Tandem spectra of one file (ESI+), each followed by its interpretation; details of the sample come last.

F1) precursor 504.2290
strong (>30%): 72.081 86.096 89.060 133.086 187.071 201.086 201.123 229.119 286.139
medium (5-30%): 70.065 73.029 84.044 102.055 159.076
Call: Best ion formula, uncertain: C20H34N5O10+. Confidence 0.59. tR 1.2 min.
Peak formulas, by exact mass: 70.065 C4H8N+; 72.081 C4H10N+; 73.029 C3H5O2+; 84.044 C4H6NO+; 86.096 C5H12N+; 89.060 C4H9O2+; 102.055 C4H8NO2+; 133.086 C6H13O3+; 159.076 C6H11N2O3+; 187.071 C7H11N2O4+; 201.086 C8H13N2O4+; 201.123 C9H17N2O3+; 229.119 C10H17N2O4+; 286.139 C12H20N3O5+

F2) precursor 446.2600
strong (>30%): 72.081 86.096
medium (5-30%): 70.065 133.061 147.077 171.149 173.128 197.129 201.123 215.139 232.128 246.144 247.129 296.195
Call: C19H36N5O7+; most likely C19H35N5O7 as [M+H]+. No structure assigned. Confidence 0.87. tR 1.3 min.
Peak formulas, by exact mass: 70.065 C4H8N+; 72.081 C4H10N+; 86.096 C5H12N+; 133.061 C4H9N2O3+; 147.077 C5H11N2O3+; 171.149 C9H19N2O+; 173.128 C8H17N2O2+; 197.129 C10H17N2O2+; 201.123 C9H17N2O3+; 215.139 C10H19N2O3+; 232.128 C9H18N3O4+; 246.144 C10H20N3O4+; 247.129 C10H19N2O5+; 296.195 C15H26N3O3+

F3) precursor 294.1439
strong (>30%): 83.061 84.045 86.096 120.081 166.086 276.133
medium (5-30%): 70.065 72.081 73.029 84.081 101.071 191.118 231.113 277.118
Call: [M+H]+ of C14H19N3O4; a weak lead is Gln-Phe, NC(=O)CCC(N)C(=O)NC(Cc1ccccc1)C(=O)O or something close to it. Likely class: Carboxylic acids and derivatives. Confidence 0.65. tR 0.9 min.
Peak formulas, by exact mass: 70.065 C4H8N+; 72.081 C4H10N+; 73.029 C3H5O2+; 83.061 C4H7N2+; 84.045 C4H6NO+; 84.081 C5H10N+; 86.096 C5H12N+; 101.071 C4H9N2O+; 120.081 C8H10N+; 166.086 C9H12NO2+; 191.118 C11H15N2O+; 231.113 C13H15N2O2+ loss of CH5NO2; 276.133 C14H18N3O3+ loss of H2O; 277.118 C14H17N2O4+ loss of NH3
Chance of each structure for C14H19N3O4 [M+H]+: Gln-Phe, NC(=O)CCC(N)C(=O)NC(Cc1ccccc1)C(=O)O (65%); none of these (35%)

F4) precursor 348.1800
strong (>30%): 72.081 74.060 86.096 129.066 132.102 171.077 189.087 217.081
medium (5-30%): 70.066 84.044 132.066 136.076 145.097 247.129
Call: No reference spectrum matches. Formula: undetermined. Small ions: 145.097 C6H13N2O2+, 136.076 C8H10NO+, 132.066 C5H10NO3+, 129.066 C5H9N2O2+, 86.096 C5H12N+, 84.044 C4H6NO+, 74.060 C3H8NO+, 72.081 C4H10N+, 70.066 C4H8N+. Possible markers: 86.096 (leucine or isoleucine immonium), 84.044 (glutamate or glutamine fragment), 70.066 (proline immonium). tR 1.0 min.

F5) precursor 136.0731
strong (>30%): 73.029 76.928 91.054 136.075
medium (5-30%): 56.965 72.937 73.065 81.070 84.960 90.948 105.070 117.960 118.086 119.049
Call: Composition C6H11NNaO+; not identified further. Another ion of the same compound would help confirm this. tR 1.0 min.

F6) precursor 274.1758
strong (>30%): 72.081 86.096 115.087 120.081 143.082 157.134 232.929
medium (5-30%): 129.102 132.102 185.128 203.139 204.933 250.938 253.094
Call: C12H24N3O4+; most likely C12H23N3O4 as [M+H]+. No structure assigned. Likely class: Carboxylic acids and derivatives. Confidence 0.80. tR 1.0 min.
Peak formulas, by exact mass: 72.081 C4H10N+; 86.096 C5H12N+; 115.087 C5H11N2O+; 120.081 C8H10N+; 129.102 C6H13N2O+; 132.102 C6H14NO2+; 143.082 C6H11N2O2+; 157.134 C8H17N2O+; 185.128 C9H17N2O2+ loss of C3H7NO2; 203.139 C9H19N2O3+ loss of C3H5NO
Chance of each structure for C12H23N3O4 [M+H]+: Leu-Ala-Ala, CC(C)CC(N)C(=O)NC(C)C(=O)NC(C)C(=O)O (8%); Ala-Ala-Ile, CCC(C)C(NC(=O)C(C)NC(=O)C(C)N)C(=O)O (7%); Ala-Ala-Leu, CC(C)CC(NC(=O)C(C)NC(=O)C(C)N)C(=O)O (6%); none of these (79%)

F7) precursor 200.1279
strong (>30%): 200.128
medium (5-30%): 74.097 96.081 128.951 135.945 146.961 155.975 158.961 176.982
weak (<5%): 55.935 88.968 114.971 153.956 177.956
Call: Composition C10H18NO3+; not identified further. This scan alone may not settle the call. tR 0.9 min.

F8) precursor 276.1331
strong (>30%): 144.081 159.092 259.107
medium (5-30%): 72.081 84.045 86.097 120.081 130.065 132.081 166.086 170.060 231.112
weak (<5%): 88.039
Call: [M+H]+ of C14H17N3O3; probably tryptophylalanine, CC(NC(=O)C(N)Cc1c[nH]c2ccccc12)C(=O)O or a near isomer. Confidence 0.74. tR 1.1 min.
Peak formulas, by exact mass: 72.081 C4H10N+; 84.045 C4H6NO+; 86.097 C5H12N+; 88.039 C3H6NO2+; 120.081 C8H10N+; 130.065 C9H8N+; 132.081 C9H10N+; 144.081 C10H10N+; 159.092 C10H11N2+; 166.086 C9H12NO2+; 170.060 C11H8NO+; 231.112 C13H15N2O2+ loss of CH3NO; 259.107 C14H15N2O3+ loss of NH3
Chance of each structure for C14H17N3O3 [M+H]+: tryptophylalanine, CC(NC(=O)C(N)Cc1c[nH]c2ccccc12)C(=O)O (74%); none of these (26%)

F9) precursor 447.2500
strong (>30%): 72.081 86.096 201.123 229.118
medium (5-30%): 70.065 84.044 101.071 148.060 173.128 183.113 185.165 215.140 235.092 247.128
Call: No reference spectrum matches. Formula candidates: C24H35N2O6+ (score 0.09, explains 100%). Small ions: 101.071 C4H9N2O+, 86.096 C5H12N+, 84.044 C4H6NO+, 72.081 C4H10N+, 70.065 C4H8N+. Possible markers: 86.096 (leucine or isoleucine immonium), 70.065 (proline immonium). tR 0.9 min.

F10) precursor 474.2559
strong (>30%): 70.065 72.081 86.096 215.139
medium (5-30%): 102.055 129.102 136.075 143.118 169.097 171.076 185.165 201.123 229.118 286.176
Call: Best ion formula, uncertain: C20H36N5O8+. This scan alone may not settle the call. Confidence 0.73. tR 1.0 min.
Peak formulas, by exact mass: 70.065 C4H8N+; 72.081 C4H10N+; 86.096 C5H12N+; 102.055 C4H8NO2+; 129.102 C6H13N2O+; 136.075 C8H10NO+; 143.118 C7H15N2O+; 169.097 C8H13N2O2+; 171.076 C7H11N2O3+; 185.165 C10H21N2O+; 201.123 C9H17N2O3+; 215.139 C10H19N2O3+; 229.118 C10H17N2O4+; 286.176 C13H24N3O4+

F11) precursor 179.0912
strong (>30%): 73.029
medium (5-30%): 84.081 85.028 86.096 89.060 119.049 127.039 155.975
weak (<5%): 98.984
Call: Best ion formula, uncertain: C7H15O5+. This spectrum alone may not be enough to confirm it. Confidence 0.83. tR 1.2 min.
Peak formulas, by exact mass: 73.029 C3H5O2+; 85.028 C4H5O2+ loss of C3H10O3; 89.060 C4H9O2+ loss of C3H6O3; 127.039 C6H7O3+ loss of CH8O2
Chance of each structure for C7H14O5 [M+H]+: 2-ethoxyoxane-3,4,5-triol, CCOC1OCC(O)C(O)C1O (13%); 5,6-dimethoxyoxane-3,4-diol, COC1OCC(O)C(O)C1OC (3%); none of these (84%)

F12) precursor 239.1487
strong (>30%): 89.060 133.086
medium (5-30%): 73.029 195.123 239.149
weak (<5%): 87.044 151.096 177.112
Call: Likely pentaethylene glycol, OCCOCCOCCOCCOCCO (C10H22O6, [M+H]+). Likely class: Organooxygen compounds. Confidence 0.88. tR 0.8 min.
Peak formulas, by exact mass: 73.029 C3H5O2+; 87.044 C4H7O2+; 89.060 C4H9O2+; 133.086 C6H13O3+; 151.096 C6H15O4+ loss of C4H8O2; 177.112 C8H17O4+ loss of C2H6O2; 195.123 C8H19O5+ loss of C2H4O; 239.149 C10H23O6+ (precursor)
Chance of each structure for C10H22O6 [M+H]+: pentaethylene glycol, OCCOCCOCCOCCOCCO (88%); none of these (12%)

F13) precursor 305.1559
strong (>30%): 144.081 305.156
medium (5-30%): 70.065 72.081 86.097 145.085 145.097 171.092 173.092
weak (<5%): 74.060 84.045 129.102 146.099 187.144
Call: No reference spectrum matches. Formula: undetermined. Small ions: 86.097 C5H12N+, 84.045 C4H6NO+, 74.060 C3H8NO+, 72.081 C4H10N+, 70.065 C4H8N+. Possible markers: 86.097 (leucine or isoleucine immonium), 70.065 (proline immonium). tR 1.1 min.

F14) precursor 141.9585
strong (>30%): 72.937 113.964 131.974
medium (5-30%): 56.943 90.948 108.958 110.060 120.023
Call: Reads as inorganic or metal-containing ion. Confidence 0.80. tR 0.8 min.

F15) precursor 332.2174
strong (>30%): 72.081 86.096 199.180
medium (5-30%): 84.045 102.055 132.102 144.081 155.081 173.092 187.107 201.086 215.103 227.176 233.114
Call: C15H30N3O5+; most likely C15H29N3O5 as [M+H]+. No structure assigned. Likely class: Polypeptides. Confidence 0.95. tR 1.2 min.
Peak formulas, by exact mass: 72.081 C4H10N+; 84.045 C4H6NO+; 86.096 C5H12N+; 102.055 C4H8NO2+; 132.102 C6H14NO2+; 144.081 C10H10N+; 155.081 C7H11N2O2+; 173.092 C7H13N2O3+; 187.107 C8H15N2O3+; 199.180 C11H23N2O+; 201.086 C8H13N2O4+; 215.103 C9H15N2O4+; 227.176 C12H23N2O2+; 233.114 C9H17N2O5+ loss of C6H13N
Chance of each structure for C15H29N3O5 [M+H]+: Ile-Ile-Ser, CCC(C)C(N)C(=O)NC(C(=O)NC(CO)C(=O)O)C(C)CC (9%); Ile-Leu-Ser, CCC(C)C(N)C(=O)NC(CC(C)C)C(=O)NC(CO)C(=O)O (8%); Leu-Ile-Ser, CCC(C)C(NC(=O)C(N)CC(C)C)C(=O)NC(CO)C(=O)O (7%); Leu-Leu-Ser, CC(C)CC(N)C(=O)NC(CC(C)C)C(=O)NC(CO)C(=O)O (5%); none of these (71%)

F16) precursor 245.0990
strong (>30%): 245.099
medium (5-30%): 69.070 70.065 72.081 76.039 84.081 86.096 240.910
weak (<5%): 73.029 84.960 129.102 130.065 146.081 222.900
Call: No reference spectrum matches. Formula candidates: C7H13N6O4+ (score 0.31, explains 66%). Small ions: 129.102 C6H13N2O+, 86.096 C5H12N+, 84.081 C5H10N+, 76.039 C2H6NO2+, 73.029 C3H5O2+, 69.070 C5H9+. Possible markers: 86.096 (leucine or isoleucine immonium), 84.081 (lysine or pipecolate immonium). tR 1.2 min.

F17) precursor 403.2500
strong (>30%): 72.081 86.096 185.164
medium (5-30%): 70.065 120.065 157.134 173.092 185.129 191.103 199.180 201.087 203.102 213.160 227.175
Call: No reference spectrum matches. Formula: undetermined. Small ions: 173.092 C7H13N2O3+, 157.134 C8H17N2O+, 120.065 C4H10NO3+, 86.096 C5H12N+, 72.081 C4H10N+, 70.065 C4H8N+. Possible markers: 86.096 (leucine or isoleucine immonium), 70.065 (proline immonium). tR 1.1 min.

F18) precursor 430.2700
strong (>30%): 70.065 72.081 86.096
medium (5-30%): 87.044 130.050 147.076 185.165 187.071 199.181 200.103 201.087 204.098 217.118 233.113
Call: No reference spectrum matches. Formula candidates: C24H36N3O4+ (score 0.35, explains 97%). Small ions: 147.076 C5H11N2O3+, 130.050 C5H8NO3+, 87.044 C4H7O2+, 86.096 C5H12N+, 72.081 C4H10N+, 70.065 C4H8N+. Possible markers: 86.096 (leucine or isoleucine immonium), 70.065 (proline immonium). tR 1.2 min.

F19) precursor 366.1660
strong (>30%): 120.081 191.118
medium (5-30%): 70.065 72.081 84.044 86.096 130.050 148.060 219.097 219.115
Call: [M+H]+ of C17H23N3O6; a weak lead is Ala-Phe-Glu, CC(N)C(=O)NC(Cc1ccccc1)C(=O)NC(CCC(=O)O)C(=O)O or something close to it. Confidence 0.51. tR 0.9 min.
Peak formulas, by exact mass: 70.065 C4H8N+; 72.081 C4H10N+; 84.044 C4H6NO+; 86.096 C5H12N+; 120.081 C8H10N+; 130.050 C5H8NO3+; 148.060 C5H10NO4+; 191.118 C11H15N2O+; 219.097 C8H15N2O5+
Chance of each structure for C17H23N3O6 [M+H]+: Ala-Phe-Glu, CC(N)C(=O)NC(Cc1ccccc1)C(=O)NC(CCC(=O)O)C(=O)O (7%); Phe-Ala-Glu, CC(NC(=O)C(N)Cc1ccccc1)C(=O)NC(CCC(=O)O)C(=O)O (7%); none of these (86%)

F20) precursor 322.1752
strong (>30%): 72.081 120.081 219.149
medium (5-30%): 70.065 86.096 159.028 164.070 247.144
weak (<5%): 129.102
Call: [M+H]+ of C16H23N3O4; probably Val-Phe-Gly, CC(C)C(N)C(=O)NC(Cc1ccccc1)C(=O)NCC(=O)O or a near isomer. Confidence 0.71. tR 1.2 min.
Peak formulas, by exact mass: 70.065 C4H8N+; 72.081 C4H10N+; 86.096 C5H12N+; 120.081 C8H10N+; 129.102 C6H13N2O+; 159.028 C4H5N3O4+•; 164.070 C9H10NO2+; 219.149 C13H19N2O+; 247.144 C14H19N2O2+ loss of C2H5NO2
Chance of each structure for C16H23N3O4 [M+H]+: Val-Phe-Gly, CC(C)C(N)C(=O)NC(Cc1ccccc1)C(=O)NCC(=O)O (71%); none of these (29%)

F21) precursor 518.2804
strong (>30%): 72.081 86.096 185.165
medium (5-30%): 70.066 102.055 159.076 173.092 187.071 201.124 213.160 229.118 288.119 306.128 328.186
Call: C22H40N5O9+; most likely C22H39N5O9 as [M+H]+. No structure assigned. Confidence 0.83. tR 1.0 min.
Peak formulas, by exact mass: 70.066 C4H8N+; 72.081 C4H10N+; 86.096 C5H12N+; 102.055 C4H8NO2+; 159.076 C6H11N2O3+; 173.092 C7H13N2O3+; 185.165 C10H21N2O+; 187.071 C7H11N2O4+; 201.124 C9H17N2O3+; 213.160 C11H21N2O2+; 229.118 C10H17N2O4+; 288.119 C11H18N3O6+; 306.128 C11H20N3O7+; 328.186 C15H26N3O5+

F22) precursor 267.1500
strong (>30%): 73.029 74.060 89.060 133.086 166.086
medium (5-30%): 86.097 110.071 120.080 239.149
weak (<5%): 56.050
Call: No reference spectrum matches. Formula: undetermined. Small ions: 120.080 C8H10N+, 86.097 C5H12N+, 74.060 C3H8NO+. Possible markers: 120.080 (phenylalanine immonium). tR 1.1 min.

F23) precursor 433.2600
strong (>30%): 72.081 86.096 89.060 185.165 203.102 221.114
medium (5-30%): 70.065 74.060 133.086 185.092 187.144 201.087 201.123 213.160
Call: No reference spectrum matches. Formula: undetermined. Small ions: 133.086 C6H13O3+, 89.060 C4H9O2+, 86.096 C5H12N+, 74.060 C3H8NO+, 72.081 C4H10N+, 70.065 C4H8N+. Possible markers: 89.060 (polyethylene glycol unit), 86.096 (leucine or isoleucine immonium). tR 1.0 min.

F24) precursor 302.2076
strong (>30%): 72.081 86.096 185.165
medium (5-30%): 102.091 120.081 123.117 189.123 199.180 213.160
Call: [M+H]+ of C14H27N3O4; a weak lead is Ile-Val-Ala, CCC(C)C(N)C(=O)NC(C(=O)NC(C)C(=O)O)C(C)C or something close to it. Confidence 0.51. tR 0.9 min.
Peak formulas, by exact mass: 72.081 C4H10N+; 86.096 C5H12N+; 102.091 C5H12NO+; 120.081 C8H10N+; 123.117 C9H15+; 185.165 C10H21N2O+; 189.123 C8H17N2O3+; 199.180 C11H23N2O+; 213.160 C11H21N2O2+ loss of C3H7NO2
Chance of each structure for C14H27N3O4 [M+H]+: Ile-Val-Ala, CCC(C)C(N)C(=O)NC(C(=O)NC(C)C(=O)O)C(C)C (24%); Val-Ile-Ala, CCC(C)C(NC(=O)C(N)C(C)C)C(=O)NC(C)C(=O)O (4%); Leu-Val-Ala, CC(C)CC(N)C(=O)NC(C(=O)NC(C)C(=O)O)C(C)C (3%); none of these (69%)

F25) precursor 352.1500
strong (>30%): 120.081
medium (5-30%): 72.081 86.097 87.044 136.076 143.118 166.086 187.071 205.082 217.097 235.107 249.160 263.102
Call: [M+H]+ of C16H21N3O6; a weak lead is Asp-Ala-Phe, CC(NC(=O)C(N)CC(=O)O)C(=O)NC(Cc1ccccc1)C(=O)O or something close to it. Likely class: Polypeptides. This scan alone may not settle the call. Confidence 0.61. tR 1.2 min.
Peak formulas, by exact mass: 72.081 C4H10N+; 86.097 C5H12N+; 87.044 C4H7O2+; 120.081 C8H10N+; 136.076 C8H10NO+; 143.118 C7H15N2O+; 166.086 C9H12NO2+; 187.071 C7H11N2O4+; 205.082 C7H13N2O5+; 217.097 C12H13N2O2+; 235.107 C12H15N2O3+; 249.160 C14H21N2O2+; 263.102 C13H15N2O4+ loss of C3H7NO2
Chance of each structure for C16H21N3O6 [M+H]+: Asp-Ala-Phe, CC(NC(=O)C(N)CC(=O)O)C(=O)NC(Cc1ccccc1)C(=O)O (61%); none of these (39%)

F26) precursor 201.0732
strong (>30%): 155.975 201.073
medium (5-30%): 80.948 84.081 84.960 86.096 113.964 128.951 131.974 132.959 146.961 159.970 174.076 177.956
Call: Reads as inorganic or metal-containing ion. Confidence 0.80. tR 1.2 min.

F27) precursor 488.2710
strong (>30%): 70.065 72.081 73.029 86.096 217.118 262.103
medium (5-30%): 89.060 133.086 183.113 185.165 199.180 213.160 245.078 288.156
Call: Best ion formula, uncertain: C21H38N5O8+. Confidence 0.73. tR 0.9 min.
Peak formulas, by exact mass: 70.065 C4H8N+; 72.081 C4H10N+; 73.029 C3H5O2+; 86.096 C5H12N+; 89.060 C4H9O2+; 133.086 C6H13O3+; 183.113 C9H15N2O2+; 185.165 C10H21N2O+; 199.180 C11H23N2O+; 213.160 C11H21N2O2+; 217.118 C9H17N2O4+; 245.078 C9H13N2O6+; 262.103 C9H16N3O6+; 288.156 C12H22N3O5+

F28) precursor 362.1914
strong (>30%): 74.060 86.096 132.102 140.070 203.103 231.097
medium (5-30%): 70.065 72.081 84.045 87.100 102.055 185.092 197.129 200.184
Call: [M+H]+ of C15H27N3O7; a weak lead is Thr-Glu-Ile, CCC(C)C(NC(=O)C(CCC(=O)O)NC(=O)C(N)C(C)O)C(=O)O or something close to it. Likely class: Polypeptides. Confidence 0.51. tR 1.1 min.
Peak formulas, by exact mass: 70.065 C4H8N+; 72.081 C4H10N+; 74.060 C3H8NO+; 84.045 C4H6NO+; 86.096 C5H12N+; 102.055 C4H8NO2+; 132.102 C6H14NO2+; 140.070 C7H10NO2+; 185.092 C8H13N2O3+; 197.129 C10H17N2O2+; 203.103 C8H15N2O4+; 231.097 C9H15N2O5+
Chance of each structure for C15H27N3O7 [M+H]+: Thr-Glu-Leu, CC(C)CC(NC(=O)C(CCC(=O)O)NC(=O)C(N)C(C)O)C(=O)O (25%); Thr-Glu-Ile, CCC(C)C(NC(=O)C(CCC(=O)O)NC(=O)C(N)C(C)O)C(=O)O (9%); none of these (66%)

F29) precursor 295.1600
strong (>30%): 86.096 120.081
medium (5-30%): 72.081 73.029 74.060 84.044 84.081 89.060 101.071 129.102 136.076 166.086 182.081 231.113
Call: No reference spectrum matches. Formula candidates: C10H23N4O6+ (score 0.09, explains 91%). Small ions: 136.076 C8H10NO+, 129.102 C6H13N2O+, 120.081 C8H10N+, 101.071 C4H9N2O+, 89.060 C4H9O2+, 86.096 C5H12N+, 84.081 C5H10N+, 84.044 C4H6NO+, 74.060 C3H8NO+, 73.029 C3H5O2+, 72.081 C4H10N+. Possible markers: 120.081 (phenylalanine immonium), 86.096 (leucine or isoleucine immonium), 84.044 (glutamate or glutamine fragment). tR 1.2 min.

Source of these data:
Source given for the study: environmental samples
Acquired on: Q Exactive
Preparation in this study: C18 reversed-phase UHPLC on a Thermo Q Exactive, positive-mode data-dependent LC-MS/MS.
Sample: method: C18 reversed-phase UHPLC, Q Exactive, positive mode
Study: EMP 500 Metabolomics
